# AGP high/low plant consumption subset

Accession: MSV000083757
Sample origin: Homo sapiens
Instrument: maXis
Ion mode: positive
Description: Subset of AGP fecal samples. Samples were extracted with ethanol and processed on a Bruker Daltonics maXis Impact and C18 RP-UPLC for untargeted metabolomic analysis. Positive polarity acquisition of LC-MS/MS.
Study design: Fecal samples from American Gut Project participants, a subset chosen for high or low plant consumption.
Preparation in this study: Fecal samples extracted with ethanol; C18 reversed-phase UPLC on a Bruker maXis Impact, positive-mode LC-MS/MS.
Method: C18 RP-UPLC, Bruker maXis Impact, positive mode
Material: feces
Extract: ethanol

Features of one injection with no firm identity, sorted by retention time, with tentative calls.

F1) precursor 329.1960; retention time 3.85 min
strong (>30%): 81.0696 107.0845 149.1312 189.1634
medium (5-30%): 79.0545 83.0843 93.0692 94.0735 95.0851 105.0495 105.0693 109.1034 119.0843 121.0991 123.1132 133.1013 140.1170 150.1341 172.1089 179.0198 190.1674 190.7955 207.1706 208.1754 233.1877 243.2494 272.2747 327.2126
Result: Likely formula C17H28O6 ([M+H]+, ion C17H29O6+).
Peaks: 233.1877 = C16H25O+; 189.1634 = C14H21+; 149.1312 = C11H17+; 133.1013 = C10H13+; 119.0843 = C9H11+; 107.0845 = C8H11+; 105.0693 = C8H9+; 95.0851 = C7H11+; 93.0692 = C7H9+; 83.0843 = C6H11+; 81.0696 = C6H9+; 79.0545 = C6H7+

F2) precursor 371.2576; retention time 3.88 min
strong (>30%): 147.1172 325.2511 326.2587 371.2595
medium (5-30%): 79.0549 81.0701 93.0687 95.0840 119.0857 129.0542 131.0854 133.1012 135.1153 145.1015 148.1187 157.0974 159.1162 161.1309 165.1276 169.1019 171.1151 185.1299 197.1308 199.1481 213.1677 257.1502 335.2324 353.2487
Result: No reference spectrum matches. No confident formula. Neutral losses: CH2O2 to 325.2511. By mass alone: 171.1151 C13H15+, 161.1309 C12H17+, 159.1162 C12H15+, 135.1153 C10H15+, 133.1012 C10H13+, 131.0854 C10H11+, 129.0542 C6H9O3+, 95.0840 C7H11+, 93.0687 C7H9+, 81.0701 C6H9+.

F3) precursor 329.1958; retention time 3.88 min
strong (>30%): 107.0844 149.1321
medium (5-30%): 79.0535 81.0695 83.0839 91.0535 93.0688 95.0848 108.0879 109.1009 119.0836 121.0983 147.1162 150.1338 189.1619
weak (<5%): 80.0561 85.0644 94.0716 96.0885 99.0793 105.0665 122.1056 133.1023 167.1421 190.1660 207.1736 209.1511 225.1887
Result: Likely formula C17H28O6 ([M+H]+, ion C17H29O6+).
Peaks: 189.1619 = C14H21+; 149.1321 = C11H17+; 147.1162 = C11H15+; 109.1009 = C8H13+; 107.0844 = C8H11+; 95.0848 = C7H11+; 93.0688 = C7H9+; 91.0535 = C7H7+; 81.0695 = C6H9+; 79.0535 = C6H7+

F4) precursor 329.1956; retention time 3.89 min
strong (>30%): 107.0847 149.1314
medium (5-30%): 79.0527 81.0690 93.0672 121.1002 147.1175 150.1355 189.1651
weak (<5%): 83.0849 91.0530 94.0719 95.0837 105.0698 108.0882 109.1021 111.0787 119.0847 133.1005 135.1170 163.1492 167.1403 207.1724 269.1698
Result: Likely formula C17H28O6 ([M+H]+, ion C17H29O6+).
Peaks: 149.1314 = C11H17+; 121.1002 = C9H13+; 107.0847 = C8H11+; 81.0690 = C6H9+

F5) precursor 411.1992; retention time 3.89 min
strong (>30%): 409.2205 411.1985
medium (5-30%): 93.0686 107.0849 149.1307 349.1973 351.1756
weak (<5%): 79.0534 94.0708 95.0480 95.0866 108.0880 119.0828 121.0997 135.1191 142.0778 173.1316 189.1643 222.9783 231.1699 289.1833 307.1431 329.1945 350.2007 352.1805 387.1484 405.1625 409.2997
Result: Likely formula C19H32O8 ([M+Na]+, ion C19H32NaO8+). Likely class: Carboxylic acids and derivatives.
Peaks: 411.1985 = C19H32NaO8+ precursor; 351.1756 = C17H28NaO6+; 349.1973 = C18H30NaO5+; 329.1945 = C17H29O6+; 231.1699 = C14H24NaO+; 173.1316 = C13H17+; 149.1307 = C11H17+; 121.0997 = C9H13+; 107.0849 = C8H11+; 95.0480 = C6H7O+; 93.0686 = C7H9+; 79.0534 = C6H7+

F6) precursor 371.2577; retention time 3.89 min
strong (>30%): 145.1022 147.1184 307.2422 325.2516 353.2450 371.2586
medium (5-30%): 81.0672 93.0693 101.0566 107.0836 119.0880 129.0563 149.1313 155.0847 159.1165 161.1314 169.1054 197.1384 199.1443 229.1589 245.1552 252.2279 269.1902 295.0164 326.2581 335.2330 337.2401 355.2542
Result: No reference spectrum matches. No confident formula. Neutral losses: H2O to 353.2450, CH2O2 to 325.2516. By mass alone: 161.1314 C12H17+, 159.1165 C12H15+, 155.0847 C12H11+, 149.1313 C11H17+, 93.0693 C7H9+.

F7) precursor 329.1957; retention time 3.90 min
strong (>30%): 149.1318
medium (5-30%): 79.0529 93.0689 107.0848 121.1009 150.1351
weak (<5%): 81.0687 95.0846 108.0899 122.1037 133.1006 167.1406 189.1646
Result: Likely formula C17H28O6 ([M+H]+, ion C17H29O6+). Likely class: Carboxylic acids and derivatives.
Peaks: 149.1318 = C11H17+; 121.1009 = C9H13+; 107.0848 = C8H11+; 93.0689 = C7H9+; 79.0529 = C6H7+

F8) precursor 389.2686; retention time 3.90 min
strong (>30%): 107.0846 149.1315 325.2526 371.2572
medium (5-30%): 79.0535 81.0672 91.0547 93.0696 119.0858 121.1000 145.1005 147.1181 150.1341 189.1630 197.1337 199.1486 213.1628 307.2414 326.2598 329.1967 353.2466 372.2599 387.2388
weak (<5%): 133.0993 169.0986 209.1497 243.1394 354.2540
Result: Likely formula C24H36O4 ([M+H]+, ion C24H37O4+). Likely class: Steroids and steroid derivatives.
Candidates for C24H36O4 [M+H]+, with the chance of each: 3,12-Diketocholanic acid, CC(CCC(=O)O)C1CCC2C3CCC4CC(=O)CCC4(C)C3CC(=O)C12C (0.35); 7,12-Dioxo-5beta-cholan-24-oic acid, CC(CCC(=O)O)C1CCC2C3C(=O)CC4CCCCC4(C)C3CC(=O)C12C (0.04); 3,11-Dioxo-5beta-cholan-24-oic Acid, CC(CCC(=O)O)C1CCC2C3CCC4CC(=O)CCC4(C)C3C(=O)CC12C (0.03); not listed (0.58)
Peaks: 371.2572 = C24H35O3+; 353.2466 = C24H33O2+; 307.2414 = C23H31+; 213.1628 = C16H21+; 189.1630 = C14H21+; 149.1315 = C11H17+; 145.1005 = C11H13+; 133.0993 = C10H13+; 121.1000 = C9H13+; 107.0846 = C8H11+; 93.0696 = C7H9+; 79.0535 = C6H7+

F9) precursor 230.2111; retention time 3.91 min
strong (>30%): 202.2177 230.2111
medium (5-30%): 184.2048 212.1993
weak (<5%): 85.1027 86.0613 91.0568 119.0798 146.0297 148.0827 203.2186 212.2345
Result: Tentative composition C13H28NO2+. This spectrum alone may not be enough to confirm it.

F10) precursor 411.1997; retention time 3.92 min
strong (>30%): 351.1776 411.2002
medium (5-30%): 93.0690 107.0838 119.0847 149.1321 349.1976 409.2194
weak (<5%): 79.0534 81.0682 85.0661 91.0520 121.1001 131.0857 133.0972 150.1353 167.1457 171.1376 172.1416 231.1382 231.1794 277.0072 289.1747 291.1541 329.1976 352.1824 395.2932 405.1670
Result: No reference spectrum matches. No confident formula. Neutral losses: C2H4O2 to 351.1776. By mass alone: 171.1376 C10H19O2+, 149.1321 C11H17+, 121.1001 C9H13+, 119.0847 C9H11+, 93.0690 C7H9+, 79.0534 C6H7+.

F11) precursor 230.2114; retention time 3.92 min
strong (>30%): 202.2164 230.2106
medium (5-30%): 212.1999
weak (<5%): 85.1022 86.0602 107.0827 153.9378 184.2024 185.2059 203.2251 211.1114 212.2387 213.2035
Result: Tentative composition C13H28NO2+. This spectrum alone may not be enough to confirm it.
Peaks: 230.2106 = C13H28NO2+ precursor; 212.1999 = C13H26NO+; 202.2164 = C12H28NO+; 86.0602 = C4H8NO+

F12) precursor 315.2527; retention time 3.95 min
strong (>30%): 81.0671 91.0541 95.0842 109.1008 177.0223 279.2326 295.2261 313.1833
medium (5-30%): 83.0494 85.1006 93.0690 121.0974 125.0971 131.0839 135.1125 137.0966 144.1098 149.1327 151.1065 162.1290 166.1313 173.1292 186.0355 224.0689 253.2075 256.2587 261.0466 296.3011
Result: Likely formula C18H34O4 ([M+H]+, ion C18H35O4+). Some main peaks are unassigned, so the spectrum may be mixed.

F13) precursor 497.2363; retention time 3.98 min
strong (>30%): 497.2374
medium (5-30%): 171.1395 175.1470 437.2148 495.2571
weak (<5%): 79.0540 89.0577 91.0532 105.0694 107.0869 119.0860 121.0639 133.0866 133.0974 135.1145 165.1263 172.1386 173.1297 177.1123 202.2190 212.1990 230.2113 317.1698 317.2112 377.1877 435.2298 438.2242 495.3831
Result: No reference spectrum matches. No confident formula. Neutral losses: C2H4O2 to 437.2148. By mass alone: 105.0694 C8H9+, 91.0532 C7H7+, 79.0540 C6H7+.

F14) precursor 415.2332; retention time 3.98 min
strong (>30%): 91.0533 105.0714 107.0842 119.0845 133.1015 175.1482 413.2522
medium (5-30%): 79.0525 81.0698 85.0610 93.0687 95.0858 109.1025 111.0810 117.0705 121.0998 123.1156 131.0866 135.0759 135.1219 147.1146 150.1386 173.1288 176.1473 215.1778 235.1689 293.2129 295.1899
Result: Likely formula C21H34O8 ([M+H]+, ion C21H35O8+).

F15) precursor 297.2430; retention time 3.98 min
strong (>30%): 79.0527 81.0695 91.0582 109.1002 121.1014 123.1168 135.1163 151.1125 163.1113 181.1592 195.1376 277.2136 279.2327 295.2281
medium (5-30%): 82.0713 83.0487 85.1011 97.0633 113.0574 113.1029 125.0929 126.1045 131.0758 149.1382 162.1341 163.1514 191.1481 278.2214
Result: Tentative composition C18H33O3+.

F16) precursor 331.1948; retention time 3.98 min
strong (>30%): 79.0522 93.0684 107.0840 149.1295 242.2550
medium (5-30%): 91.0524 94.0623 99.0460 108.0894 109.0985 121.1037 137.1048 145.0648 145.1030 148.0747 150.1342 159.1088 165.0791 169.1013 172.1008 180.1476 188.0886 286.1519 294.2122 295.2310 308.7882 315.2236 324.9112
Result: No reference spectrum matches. No confident formula. By mass alone: 107.0840 C8H11+, 93.0684 C7H9+.

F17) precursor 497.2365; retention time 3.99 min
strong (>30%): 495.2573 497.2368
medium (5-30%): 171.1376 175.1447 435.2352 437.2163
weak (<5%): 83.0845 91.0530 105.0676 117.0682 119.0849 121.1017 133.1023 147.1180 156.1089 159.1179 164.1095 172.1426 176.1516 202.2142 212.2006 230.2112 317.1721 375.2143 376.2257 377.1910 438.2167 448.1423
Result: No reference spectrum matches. No confident formula. By mass alone: 171.1376 C10H19O2+, 119.0849 C9H11+, 91.0530 C7H7+, 83.0845 C6H11+.

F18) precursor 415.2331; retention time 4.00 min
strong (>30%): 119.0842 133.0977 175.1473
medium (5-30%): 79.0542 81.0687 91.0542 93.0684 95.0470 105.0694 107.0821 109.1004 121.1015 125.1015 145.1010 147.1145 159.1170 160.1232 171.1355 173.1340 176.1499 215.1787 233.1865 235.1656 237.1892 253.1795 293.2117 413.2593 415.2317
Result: Likely formula C21H34O8 ([M+H]+, ion C21H35O8+).
Peaks: 415.2317 = C21H35O8+ precursor; 253.1795 = C15H25O3+; 215.1787 = C16H23+; 175.1473 = C13H19+; 145.1010 = C11H13+; 119.0842 = C9H11+; 109.1004 = C8H13+; 105.0694 = C8H9+; 93.0684 = C7H9+; 91.0542 = C7H7+; 81.0687 = C6H9+; 79.0542 = C6H7+

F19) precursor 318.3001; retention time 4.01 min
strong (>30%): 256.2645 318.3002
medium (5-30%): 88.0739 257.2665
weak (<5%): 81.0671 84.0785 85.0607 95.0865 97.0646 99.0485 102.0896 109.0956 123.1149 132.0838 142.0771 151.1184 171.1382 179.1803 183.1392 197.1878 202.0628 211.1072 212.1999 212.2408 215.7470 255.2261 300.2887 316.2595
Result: Tentative composition C18H40NO3+.
